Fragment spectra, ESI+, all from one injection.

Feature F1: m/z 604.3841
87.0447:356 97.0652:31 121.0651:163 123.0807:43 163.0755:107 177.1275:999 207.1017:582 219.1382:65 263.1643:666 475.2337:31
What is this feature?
[M+NH4]+ of C34H50O8, probably Cc1cc(CCC(=O)OCCOCCOCCOC(=O)CCc2cc(C)c(O)c(C(C)(C)C)c2)cc(C(C)(C)C)c1O. It comes off at 7.3 min.
Candidates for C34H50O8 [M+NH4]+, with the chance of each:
- Cc1cc(CCC(=O)OCCOCCOCCOC(=O)CCc2cc(C)c(O)c(C(C)(C)C)c2)cc(C(C)(C)C)c1O, p=0.84
- not listed, p=0.16
Peaks:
- 263.1643: C16H23O3+ from *CCOC(=O)CCc1cc(C)c(O)c(C(C)(C)C)c1
- 219.1382: C14H19O2+ from *C(=O)CCc1cc(C)c(O)c(C(C)(C)C)c1
- 207.1017: C12H15O3+
- 177.1275: C12H17O+ from *Cc1cc(C)c(O)c(C(C)(C)C)c1
- 163.0755: C10H11O2+
- 121.0651: C8H9O+
- 87.0447: C4H7O2+

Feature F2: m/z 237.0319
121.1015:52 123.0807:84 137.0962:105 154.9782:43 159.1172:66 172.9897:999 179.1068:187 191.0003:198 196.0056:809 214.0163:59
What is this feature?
Reads as iron adduct ion (FeC9H13N2O2+). It comes off at 7.3 min.

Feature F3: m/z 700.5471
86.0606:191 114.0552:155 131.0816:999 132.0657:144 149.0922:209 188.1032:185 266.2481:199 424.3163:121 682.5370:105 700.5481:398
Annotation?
Neutral losses: H2O to 682.5370. By mass alone: 149.0922 C5H13N2O3+, 132.0657 C5H10NO3+, 131.0816 C5H11N2O2+, 114.0552 C5H8NO2+, 86.0606 C4H8NO+. Tentative formulas, best first: C38H74N3O8+ (score 0.15, explains 95%). It comes off at 7.3 min.

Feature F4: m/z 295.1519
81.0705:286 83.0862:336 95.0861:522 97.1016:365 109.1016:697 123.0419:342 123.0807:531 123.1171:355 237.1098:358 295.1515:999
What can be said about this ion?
Best ion formula, uncertain: C14H24NaO5+. This scan alone may not settle the call. It comes off at 7.2 min.
Peaks:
- 295.1515: C14H24NaO5+ (precursor)
- 237.1098: C11H18NaO4+ (C3H6O lost)
- 109.1016: C8H13+ (C6H11NaO5 lost)
- 97.1016: C7H13+ (C7H11NaO5 lost)
- 95.0861: C7H11+
- 83.0862: C6H11+
- 81.0705: C6H9+

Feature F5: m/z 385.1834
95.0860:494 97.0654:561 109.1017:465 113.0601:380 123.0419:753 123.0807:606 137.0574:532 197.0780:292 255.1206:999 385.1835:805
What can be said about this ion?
Best ion formula, uncertain: C17H30NaO8+. This ion alone may not settle the call. It comes off at 7.3 min.
Peaks:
- 385.1835: C17H30NaO8+ (precursor)
- 255.1206: C11H20NaO5+ (C6H10O3 lost)
- 137.0574: C6H10NaO2+
- 113.0601: C6H9O2+
- 109.1017: C8H13+
- 97.0654: C6H9O+
- 95.0860: C7H11+

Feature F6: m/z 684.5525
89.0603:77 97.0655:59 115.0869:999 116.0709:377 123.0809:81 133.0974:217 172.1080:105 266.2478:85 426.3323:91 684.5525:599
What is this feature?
By mass alone: 172.1080 C7H14N3O2+, 133.0974 C5H13N2O2+, 116.0709 C5H10NO2+, 115.0869 C5H11N2O+, 97.0655 C6H9O+, 89.0603 C4H9O2+. Tentative formulas, best first: C38H74N3O7+ (score 0.50, explains 97%). It comes off at 7.3 min.

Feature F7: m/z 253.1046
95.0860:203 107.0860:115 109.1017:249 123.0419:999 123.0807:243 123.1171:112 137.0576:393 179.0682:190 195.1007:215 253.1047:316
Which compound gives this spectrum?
Best ion formula, uncertain: C11H18NaO5+. It comes off at 7.3 min.
Peaks:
- 253.1047: C11H18NaO5+ (precursor)
- 195.1007: C9H16NaO3+ (C2H2O2 lost)
- 179.0682: C8H12NaO3+ (C3H6O2 lost)
- 137.0576: C6H10NaO2+ (C5H8O3 lost)
- 109.1017: C8H13+ (C3H5NaO5 lost)
- 107.0860: C8H11+ (C3H7NaO5 lost)
- 95.0860: C7H11+ (C4H7NaO5 lost)

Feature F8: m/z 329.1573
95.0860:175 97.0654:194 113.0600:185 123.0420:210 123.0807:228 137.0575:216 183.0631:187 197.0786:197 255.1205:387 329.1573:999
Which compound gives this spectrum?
Best ion formula, uncertain: C14H26NaO7+. This ion alone may not settle the call. It comes off at 7.3 min.
Peaks:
- 329.1573: C14H26NaO7+ (precursor)
- 255.1205: C11H20NaO5+ (C3H6O2 lost)
- 197.0786: C8H14NaO4+ (C6H12O3 lost)
- 183.0631: C7H12NaO4+ (C7H14O3 lost)
- 137.0575: C6H10NaO2+ (C8H16O5 lost)
- 113.0600: C6H9O2+
- 97.0654: C6H9O+
- 95.0860: C7H11+

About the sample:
Mass spectrometer: Q Exactive
Method: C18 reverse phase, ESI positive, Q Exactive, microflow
Run type: blank
Dataset: 09182020 Mouse diet study microflow
Keywords: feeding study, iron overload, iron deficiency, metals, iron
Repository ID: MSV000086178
